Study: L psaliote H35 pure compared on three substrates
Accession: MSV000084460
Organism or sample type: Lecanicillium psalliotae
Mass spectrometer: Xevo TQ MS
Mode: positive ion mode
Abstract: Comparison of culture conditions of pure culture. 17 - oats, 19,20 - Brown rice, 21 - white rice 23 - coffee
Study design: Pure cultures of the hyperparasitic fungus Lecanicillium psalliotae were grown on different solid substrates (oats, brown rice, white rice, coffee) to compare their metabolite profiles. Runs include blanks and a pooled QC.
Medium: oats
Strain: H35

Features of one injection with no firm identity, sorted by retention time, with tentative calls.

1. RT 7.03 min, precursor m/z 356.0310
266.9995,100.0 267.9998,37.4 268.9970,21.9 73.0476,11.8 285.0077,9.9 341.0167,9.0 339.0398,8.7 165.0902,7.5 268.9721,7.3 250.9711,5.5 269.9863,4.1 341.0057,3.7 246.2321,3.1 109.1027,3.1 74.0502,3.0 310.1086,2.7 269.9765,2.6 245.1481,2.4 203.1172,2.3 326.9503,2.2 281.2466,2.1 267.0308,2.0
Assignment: Reads as siloxane background ion.

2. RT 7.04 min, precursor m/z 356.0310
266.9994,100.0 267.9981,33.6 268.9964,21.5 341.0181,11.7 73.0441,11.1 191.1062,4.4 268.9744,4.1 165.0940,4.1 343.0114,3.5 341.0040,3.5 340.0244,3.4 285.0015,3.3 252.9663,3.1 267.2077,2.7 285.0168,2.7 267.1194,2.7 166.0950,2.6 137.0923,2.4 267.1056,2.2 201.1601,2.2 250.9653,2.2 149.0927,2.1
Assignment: Reads as siloxane background ion.

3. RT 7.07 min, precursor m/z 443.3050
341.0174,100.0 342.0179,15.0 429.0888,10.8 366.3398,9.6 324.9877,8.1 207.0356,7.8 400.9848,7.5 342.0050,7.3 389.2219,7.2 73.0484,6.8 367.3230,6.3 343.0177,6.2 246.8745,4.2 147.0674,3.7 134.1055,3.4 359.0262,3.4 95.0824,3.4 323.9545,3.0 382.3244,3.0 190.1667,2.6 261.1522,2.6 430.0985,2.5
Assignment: Reads as siloxane background ion.

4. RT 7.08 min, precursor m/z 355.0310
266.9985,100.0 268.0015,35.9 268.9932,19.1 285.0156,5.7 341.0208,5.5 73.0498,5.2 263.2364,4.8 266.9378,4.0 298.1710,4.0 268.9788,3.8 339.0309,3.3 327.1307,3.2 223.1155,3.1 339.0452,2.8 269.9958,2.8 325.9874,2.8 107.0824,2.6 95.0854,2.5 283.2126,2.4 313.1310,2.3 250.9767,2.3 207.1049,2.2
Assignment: Reads as siloxane background ion.

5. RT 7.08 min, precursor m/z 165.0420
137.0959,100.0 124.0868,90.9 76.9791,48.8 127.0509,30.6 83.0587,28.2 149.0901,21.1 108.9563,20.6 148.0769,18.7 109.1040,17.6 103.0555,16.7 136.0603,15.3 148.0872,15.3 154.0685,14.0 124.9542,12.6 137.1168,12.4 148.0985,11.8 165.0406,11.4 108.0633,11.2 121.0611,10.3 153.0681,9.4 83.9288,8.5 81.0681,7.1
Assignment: Not annotated.

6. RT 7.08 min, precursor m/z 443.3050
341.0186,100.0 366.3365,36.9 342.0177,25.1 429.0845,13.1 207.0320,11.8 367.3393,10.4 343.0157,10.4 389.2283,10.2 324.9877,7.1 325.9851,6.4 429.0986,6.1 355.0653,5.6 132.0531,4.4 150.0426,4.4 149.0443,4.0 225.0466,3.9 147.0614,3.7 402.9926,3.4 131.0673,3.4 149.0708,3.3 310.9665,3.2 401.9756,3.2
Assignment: Reads as siloxane background ion.

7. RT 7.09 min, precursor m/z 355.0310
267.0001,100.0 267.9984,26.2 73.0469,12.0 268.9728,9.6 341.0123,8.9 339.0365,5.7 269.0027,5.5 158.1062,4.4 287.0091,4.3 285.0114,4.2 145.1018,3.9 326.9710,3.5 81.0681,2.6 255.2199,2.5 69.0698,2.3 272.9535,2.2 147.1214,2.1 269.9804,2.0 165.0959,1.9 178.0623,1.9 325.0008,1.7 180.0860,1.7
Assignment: Reads as siloxane background ion.

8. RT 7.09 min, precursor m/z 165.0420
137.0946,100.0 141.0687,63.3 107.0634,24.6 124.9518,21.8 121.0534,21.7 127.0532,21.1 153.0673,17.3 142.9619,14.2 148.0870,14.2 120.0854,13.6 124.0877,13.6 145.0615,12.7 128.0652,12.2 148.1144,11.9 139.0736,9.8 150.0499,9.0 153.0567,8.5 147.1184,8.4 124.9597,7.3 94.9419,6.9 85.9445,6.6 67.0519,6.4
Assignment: No confident match or formula.

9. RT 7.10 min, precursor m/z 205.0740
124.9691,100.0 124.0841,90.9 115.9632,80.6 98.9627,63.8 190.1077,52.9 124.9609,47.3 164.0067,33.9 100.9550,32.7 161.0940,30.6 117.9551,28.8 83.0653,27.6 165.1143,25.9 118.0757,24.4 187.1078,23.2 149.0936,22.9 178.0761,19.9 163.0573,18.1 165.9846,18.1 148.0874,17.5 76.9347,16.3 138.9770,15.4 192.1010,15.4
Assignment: Not annotated.

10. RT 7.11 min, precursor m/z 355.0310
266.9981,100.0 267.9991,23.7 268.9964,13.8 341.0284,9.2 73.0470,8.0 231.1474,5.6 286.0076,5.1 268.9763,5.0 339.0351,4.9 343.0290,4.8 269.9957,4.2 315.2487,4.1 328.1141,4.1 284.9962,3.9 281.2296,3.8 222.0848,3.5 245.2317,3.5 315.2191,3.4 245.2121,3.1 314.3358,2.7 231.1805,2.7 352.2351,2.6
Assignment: Reads as siloxane background ion.

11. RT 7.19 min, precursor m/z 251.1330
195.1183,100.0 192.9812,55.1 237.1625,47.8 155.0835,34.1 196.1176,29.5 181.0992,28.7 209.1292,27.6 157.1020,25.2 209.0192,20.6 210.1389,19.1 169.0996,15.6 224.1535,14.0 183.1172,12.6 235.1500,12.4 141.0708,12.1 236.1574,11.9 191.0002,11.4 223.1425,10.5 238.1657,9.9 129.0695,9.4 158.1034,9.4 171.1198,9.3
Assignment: By mass alone: 157.1020 C12H13+.

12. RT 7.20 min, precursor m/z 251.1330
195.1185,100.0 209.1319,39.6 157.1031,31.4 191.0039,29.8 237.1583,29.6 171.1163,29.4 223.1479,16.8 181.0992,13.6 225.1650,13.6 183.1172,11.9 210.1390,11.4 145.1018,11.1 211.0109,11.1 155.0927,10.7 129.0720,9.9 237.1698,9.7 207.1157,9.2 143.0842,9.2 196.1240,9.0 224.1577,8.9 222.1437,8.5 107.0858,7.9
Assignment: By mass alone: 145.1018 C11H13+, 107.0858 C8H11+.

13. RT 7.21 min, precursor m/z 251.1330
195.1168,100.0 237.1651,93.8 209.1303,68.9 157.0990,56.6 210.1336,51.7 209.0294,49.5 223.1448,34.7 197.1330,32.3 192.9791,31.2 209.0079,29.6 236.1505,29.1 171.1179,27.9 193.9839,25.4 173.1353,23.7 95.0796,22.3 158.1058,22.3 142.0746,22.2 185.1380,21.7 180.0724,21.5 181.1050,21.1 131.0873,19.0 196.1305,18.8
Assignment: By mass alone: 171.1179 C13H15+.

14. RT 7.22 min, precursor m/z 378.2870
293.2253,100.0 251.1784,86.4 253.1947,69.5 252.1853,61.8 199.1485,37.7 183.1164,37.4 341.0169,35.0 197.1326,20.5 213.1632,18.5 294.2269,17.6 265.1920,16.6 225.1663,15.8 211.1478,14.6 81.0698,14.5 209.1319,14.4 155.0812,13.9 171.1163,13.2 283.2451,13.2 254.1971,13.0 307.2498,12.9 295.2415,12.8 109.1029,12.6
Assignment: By mass alone: 81.0698 C6H9+.

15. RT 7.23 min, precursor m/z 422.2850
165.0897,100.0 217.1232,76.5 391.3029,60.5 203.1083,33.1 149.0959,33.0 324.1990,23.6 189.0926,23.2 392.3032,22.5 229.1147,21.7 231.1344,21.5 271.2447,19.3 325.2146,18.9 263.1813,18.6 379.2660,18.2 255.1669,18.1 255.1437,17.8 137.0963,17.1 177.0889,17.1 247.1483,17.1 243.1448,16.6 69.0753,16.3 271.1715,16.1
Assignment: By mass alone: 137.0963 C9H13O+.

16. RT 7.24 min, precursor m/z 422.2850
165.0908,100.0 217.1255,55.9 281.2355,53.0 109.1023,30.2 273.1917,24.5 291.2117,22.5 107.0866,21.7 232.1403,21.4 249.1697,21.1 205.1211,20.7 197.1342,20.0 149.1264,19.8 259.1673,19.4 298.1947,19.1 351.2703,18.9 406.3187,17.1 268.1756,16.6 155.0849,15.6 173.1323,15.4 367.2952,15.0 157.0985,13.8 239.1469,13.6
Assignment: Ranked ion formulas (unconfirmed): C23H40N3O2S+ (score 0.09, explains 51%). By mass alone: 173.1323 C13H17+.

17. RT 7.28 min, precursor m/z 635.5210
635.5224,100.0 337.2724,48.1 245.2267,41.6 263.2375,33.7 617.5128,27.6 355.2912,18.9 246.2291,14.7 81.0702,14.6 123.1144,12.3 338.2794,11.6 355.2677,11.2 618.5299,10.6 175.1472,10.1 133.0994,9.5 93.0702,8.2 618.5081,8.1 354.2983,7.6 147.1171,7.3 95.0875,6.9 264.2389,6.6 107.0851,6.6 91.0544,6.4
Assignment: By mass alone: 147.1171 C11H15+, 107.0851 C8H11+, 93.0702 C7H9+, 91.0544 C7H7+, 81.0702 C6H9+.

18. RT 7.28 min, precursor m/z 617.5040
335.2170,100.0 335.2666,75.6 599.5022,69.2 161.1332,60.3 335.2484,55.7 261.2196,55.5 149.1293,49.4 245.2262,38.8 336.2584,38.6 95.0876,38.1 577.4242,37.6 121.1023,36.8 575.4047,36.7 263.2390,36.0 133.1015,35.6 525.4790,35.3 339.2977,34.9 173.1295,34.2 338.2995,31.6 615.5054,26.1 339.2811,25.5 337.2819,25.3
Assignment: By mass alone: 161.1332 C12H17+, 133.1015 C10H13+.

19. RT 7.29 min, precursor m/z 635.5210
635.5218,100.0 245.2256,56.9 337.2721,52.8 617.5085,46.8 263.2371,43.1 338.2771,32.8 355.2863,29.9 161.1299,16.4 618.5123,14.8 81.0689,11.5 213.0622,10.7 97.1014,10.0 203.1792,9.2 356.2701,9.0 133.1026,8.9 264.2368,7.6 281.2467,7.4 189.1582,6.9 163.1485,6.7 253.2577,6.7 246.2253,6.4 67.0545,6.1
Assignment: Precursor loses H2O to 617.5085. By mass alone: 163.1485 C12H19+, 97.1014 C7H13+, 67.0545 C5H7+.

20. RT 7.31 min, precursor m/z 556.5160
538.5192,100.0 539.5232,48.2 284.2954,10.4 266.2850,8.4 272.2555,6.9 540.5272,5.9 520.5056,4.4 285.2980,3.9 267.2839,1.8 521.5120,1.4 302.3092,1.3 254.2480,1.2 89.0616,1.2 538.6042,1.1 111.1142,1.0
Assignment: Reads as inorganic or metal-containing ion.

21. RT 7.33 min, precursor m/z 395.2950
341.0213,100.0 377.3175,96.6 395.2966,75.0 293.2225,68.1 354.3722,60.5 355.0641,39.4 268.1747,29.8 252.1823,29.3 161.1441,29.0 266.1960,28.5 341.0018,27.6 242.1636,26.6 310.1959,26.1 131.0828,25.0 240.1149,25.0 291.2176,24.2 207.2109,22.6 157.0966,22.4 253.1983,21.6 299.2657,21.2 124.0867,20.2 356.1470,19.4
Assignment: By mass alone: 124.0867 C6H10N3+.

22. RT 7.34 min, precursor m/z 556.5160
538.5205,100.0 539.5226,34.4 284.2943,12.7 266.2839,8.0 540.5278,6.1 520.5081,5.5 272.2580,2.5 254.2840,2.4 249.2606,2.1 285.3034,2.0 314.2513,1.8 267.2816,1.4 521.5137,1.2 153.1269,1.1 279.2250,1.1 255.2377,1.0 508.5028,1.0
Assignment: Reads as inorganic or metal-containing ion.
